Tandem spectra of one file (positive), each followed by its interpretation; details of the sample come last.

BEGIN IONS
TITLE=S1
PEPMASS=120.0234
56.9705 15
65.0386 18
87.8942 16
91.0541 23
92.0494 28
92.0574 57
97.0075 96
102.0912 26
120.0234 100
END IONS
Unknown. It comes off at 62 s.

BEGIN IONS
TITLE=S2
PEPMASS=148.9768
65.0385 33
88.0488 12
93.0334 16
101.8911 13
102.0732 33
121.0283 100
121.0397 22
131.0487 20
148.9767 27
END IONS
Unknown. It comes off at 62 s.

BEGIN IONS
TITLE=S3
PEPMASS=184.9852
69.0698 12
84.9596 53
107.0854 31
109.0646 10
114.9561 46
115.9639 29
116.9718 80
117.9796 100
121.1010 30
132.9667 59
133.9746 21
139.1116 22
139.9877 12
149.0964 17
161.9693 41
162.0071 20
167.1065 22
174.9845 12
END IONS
Likely inorganic or metal-containing ion. This scan alone may not settle the call. Estimated probability 0.78. It comes off at 62 s.

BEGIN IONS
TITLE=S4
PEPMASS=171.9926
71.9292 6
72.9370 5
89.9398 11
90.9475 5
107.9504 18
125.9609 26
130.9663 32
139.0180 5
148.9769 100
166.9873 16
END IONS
Likely inorganic or metal-containing ion. Estimated probability 0.80. It comes off at 63 s.

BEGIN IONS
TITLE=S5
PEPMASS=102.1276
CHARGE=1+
57.0700 1 C4H9+ loss of C2H7N
58.0653 7 C3H8N+ loss of C3H8
60.0445 1
60.0809 1 C3H10N+ loss of C3H6
72.0807 3 C4H10N+ loss of C2H6
74.0599 5
74.0963 18 C4H12N+ loss of C2H4
97.0075 1
102.1276 100 precursor
END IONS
C6H16N+; most likely C6H15N as [M+H]+. No structure assigned. Class: Organonitrogen compounds. Estimated probability 0.89. It comes off at 65 s.
Possible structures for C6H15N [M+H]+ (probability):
  Triethylamine, CCN(CC)CC: 44%
  something else: 56%

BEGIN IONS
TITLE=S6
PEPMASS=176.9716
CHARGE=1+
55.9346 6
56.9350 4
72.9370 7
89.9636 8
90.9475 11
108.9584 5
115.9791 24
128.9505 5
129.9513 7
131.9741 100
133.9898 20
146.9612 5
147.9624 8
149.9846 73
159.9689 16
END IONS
Likely inorganic or metal-containing ion. Estimated probability 0.80. It comes off at 66 s.

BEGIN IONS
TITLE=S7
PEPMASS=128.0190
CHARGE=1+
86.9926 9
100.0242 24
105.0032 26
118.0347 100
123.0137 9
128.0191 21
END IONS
Probably not a sample metabolite as such: magnesium adduct ion, MgC3H6NO3+. Estimated probability 0.89. It comes off at 68 s.

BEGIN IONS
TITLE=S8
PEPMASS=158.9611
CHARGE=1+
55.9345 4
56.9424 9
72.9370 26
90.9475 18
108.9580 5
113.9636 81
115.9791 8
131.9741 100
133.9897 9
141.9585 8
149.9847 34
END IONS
Likely inorganic or metal-containing ion. Estimated probability 0.80. It comes off at 69 s.

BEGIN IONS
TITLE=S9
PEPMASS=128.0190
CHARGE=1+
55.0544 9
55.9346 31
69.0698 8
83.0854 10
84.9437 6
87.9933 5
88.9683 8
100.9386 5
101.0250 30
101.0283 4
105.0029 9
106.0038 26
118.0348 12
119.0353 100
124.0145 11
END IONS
Not annotated. It comes off at 71 s.

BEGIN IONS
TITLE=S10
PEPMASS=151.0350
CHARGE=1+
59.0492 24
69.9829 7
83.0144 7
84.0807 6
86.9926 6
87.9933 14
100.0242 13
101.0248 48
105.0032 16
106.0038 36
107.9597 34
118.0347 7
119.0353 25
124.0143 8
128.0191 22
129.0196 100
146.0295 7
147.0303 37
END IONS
Fragments with one fitting formula: 59.0492 C3H7O+. It comes off at 71 s.

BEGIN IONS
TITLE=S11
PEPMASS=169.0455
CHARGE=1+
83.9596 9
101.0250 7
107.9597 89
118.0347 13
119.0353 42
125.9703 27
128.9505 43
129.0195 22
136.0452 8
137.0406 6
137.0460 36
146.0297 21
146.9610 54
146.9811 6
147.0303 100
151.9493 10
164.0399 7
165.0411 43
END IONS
Probably not a sample metabolite as such: magnesium adduct ion, MgC5H9N2O3+. This scan alone may not settle the call. Estimated probability 0.83. It comes off at 73 s.

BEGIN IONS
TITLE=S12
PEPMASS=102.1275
57.0700 1 C4H9+ loss of C2H7N
58.0653 7 C3H8N+ loss of C3H8
60.0445 1
60.0809 1 C3H10N+ loss of C3H6
72.0807 3 C4H10N+ loss of C2H6
74.0600 5
74.0964 19 C4H12N+ loss of C2H4
97.0076 1
102.1276 100 precursor
END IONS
C6H16N+; most likely C6H15N as [M+H]+. No structure assigned. Class: Organonitrogen compounds. Estimated probability 0.89. It comes off at 75 s.
Possible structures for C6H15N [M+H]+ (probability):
  Triethylamine, CCN(CC)CC: 44%
  something else: 56%

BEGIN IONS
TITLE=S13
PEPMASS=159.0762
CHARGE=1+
81.0447 16 C4H5N2+ loss of C2H6O3
82.0525 8
95.0603 31 C5H7N2+ loss of CH2O2 + H2O
111.0552 81 C5H7N2O+ loss of CH4O2
123.0552 86 C6H7N2O+ loss of 2 H2O
141.0657 100 C6H9N2O2+ loss of H2O
159.0762 9 precursor
END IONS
[M+H]+ of C6H10N2O3, probably 1-(1H-imidazol-4-yl)propane-1,2,3-triol, OCC(O)C(O)c1c[nH]cn1. Class: Azoles. Estimated probability 0.75. It comes off at 84 s.
Possible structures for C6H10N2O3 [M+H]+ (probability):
  1-(1H-imidazol-4-yl)propane-1,2,3-triol, OCC(O)C(O)c1c[nH]cn1: 75%
  something else: 25%

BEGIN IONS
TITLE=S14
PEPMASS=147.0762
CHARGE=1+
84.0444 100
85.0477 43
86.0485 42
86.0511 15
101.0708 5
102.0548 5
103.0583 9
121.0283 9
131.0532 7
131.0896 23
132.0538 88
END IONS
[M+H]+ of C5H10N2O3, probably Glutamine, NC(=O)CCC(N)C(=O)O. It comes off at 88 s.

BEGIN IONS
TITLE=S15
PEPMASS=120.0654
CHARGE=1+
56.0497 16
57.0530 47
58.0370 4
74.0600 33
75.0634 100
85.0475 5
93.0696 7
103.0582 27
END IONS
C4H10NO3+; most likely C4H9NO3 as [M+H]+. No structure assigned. Much of the strong signal is not assigned to this ion. It comes off at 90 s.

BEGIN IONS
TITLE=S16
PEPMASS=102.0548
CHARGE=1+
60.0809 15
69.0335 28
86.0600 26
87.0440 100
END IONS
Best ion formula, uncertain: C4H8NO2+. May be an in-source fragment. It comes off at 92 s.

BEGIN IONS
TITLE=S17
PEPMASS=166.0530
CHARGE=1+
56.0497 26 C3H6N+
74.0236 100 C2H4NO2+ loss of C3H8OS
75.0264 4
76.0278 8
77.0220 23
89.0596 5 C4H9O2+ loss of CH3NOS
102.0549 19 C4H8NO2+ (piece *CCC(N)C(=O)O)
151.0225 17
END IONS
[M+H]+ of C5H11NO3S, probably Methionine sulfoxide, C[S+]([O-])CCC(N)C(=O)O. Class: Carboxylic acids and derivatives. Estimated probability 0.79. It comes off at 95 s.
Possible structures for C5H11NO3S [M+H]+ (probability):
  Methionine sulfoxide, C[S+]([O-])CCC(N)C(=O)O: 79%
  something else: 21%

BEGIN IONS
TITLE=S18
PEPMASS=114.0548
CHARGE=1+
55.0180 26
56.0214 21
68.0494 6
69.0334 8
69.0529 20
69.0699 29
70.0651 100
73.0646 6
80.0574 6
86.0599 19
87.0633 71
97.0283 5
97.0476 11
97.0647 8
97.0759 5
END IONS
Ion formula C5H8NO2+; adduct and structure open. Much of the strong signal is not assigned to this ion. It comes off at 95 s.

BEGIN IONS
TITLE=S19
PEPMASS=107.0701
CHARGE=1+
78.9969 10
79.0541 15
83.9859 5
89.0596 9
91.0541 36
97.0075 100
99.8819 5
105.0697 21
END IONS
C4H11O3+; most likely C4H10O3 as [M+H]+. No structure assigned. Much of the strong signal is not assigned to this ion. It comes off at 98 s.

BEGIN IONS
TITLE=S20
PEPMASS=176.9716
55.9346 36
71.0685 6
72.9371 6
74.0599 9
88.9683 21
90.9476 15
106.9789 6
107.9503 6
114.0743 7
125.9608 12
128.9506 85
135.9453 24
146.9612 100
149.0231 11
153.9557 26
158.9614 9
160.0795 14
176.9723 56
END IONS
Likely inorganic or metal-containing ion. Estimated probability 0.80. It comes off at 99 s.

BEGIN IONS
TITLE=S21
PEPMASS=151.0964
67.0541 4 C5H7+ loss of CH8O4
79.0542 4 C6H7+ loss of H8O4
81.0698 6
89.0596 100 C4H9O2+ loss of C2H6O2
93.0698 5
95.0854 4
105.0699 7
107.0701 5 C4H11O3+ loss of C2H4O
107.0854 17
109.0646 7
109.1010 7
123.0802 7
END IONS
Tentatively Triethylene glycol, OCCOCCOCCO (C6H14O4, [M+H]+). Class: Organooxygen compounds. Estimated probability 0.67. It comes off at 99 s.
Possible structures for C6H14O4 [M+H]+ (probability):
  Triethylene glycol, OCCOCCOCCO: 67%
  something else: 33%

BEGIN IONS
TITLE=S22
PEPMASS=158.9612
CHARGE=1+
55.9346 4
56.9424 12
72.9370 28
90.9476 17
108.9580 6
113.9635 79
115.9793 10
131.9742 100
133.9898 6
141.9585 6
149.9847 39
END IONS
Likely inorganic or metal-containing ion. Estimated probability 0.80. It comes off at 101 s.

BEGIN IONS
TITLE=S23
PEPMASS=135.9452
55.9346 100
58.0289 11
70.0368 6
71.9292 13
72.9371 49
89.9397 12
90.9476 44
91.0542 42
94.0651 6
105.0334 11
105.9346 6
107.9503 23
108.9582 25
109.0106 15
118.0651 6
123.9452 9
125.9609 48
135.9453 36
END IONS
Likely inorganic or metal-containing ion. Estimated probability 0.80. It comes off at 105 s.

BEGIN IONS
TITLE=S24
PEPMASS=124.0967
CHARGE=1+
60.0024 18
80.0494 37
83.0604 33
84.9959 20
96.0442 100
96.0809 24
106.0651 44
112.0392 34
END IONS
Unassigned. It comes off at 107 s.

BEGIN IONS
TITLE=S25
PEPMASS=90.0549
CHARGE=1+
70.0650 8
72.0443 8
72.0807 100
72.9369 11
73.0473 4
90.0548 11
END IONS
Ion formula C3H8NO2+; adduct and structure open. It comes off at 108 s.

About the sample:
Species: Komagataella phaffii
Instrument: Q Exactive HF
Method: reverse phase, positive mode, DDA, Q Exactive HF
Project: Komagataella phaffii metabolites RP ACN
